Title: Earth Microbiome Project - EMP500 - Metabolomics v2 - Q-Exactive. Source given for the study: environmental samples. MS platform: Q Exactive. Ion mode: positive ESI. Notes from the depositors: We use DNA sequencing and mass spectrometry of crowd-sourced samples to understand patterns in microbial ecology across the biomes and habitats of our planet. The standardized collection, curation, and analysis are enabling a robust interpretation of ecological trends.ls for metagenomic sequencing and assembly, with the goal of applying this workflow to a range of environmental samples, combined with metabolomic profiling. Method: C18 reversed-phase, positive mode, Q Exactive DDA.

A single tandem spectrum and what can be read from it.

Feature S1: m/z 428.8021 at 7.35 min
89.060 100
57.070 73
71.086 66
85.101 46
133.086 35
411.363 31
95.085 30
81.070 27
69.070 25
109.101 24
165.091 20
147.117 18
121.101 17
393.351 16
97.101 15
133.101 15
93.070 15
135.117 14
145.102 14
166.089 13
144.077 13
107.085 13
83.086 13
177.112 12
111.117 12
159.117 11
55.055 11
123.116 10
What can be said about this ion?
Fragments with one fitting formula: 159.117 C12H15+, 147.117 C11H15+, 145.102 C11H13+, 144.077 C5H10N3O2+, 135.117 C10H15+, 133.101 C10H13+, 133.086 C6H13O3+, 123.116 C9H15+, 121.101 C9H13+, 111.117 C8H15+, 109.101 C8H13+, 107.085 C8H11+, 97.101 C7H13+, 95.085 C7H11+, 93.070 C7H9+, 89.060 C4H9O2+, 85.101 C6H13+, 83.086 C6H11+, 81.070 C6H9+, 71.086 C5H11+, 69.070 C5H9+, 57.070 C4H9+, 55.055 C4H7+. No confident formula. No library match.
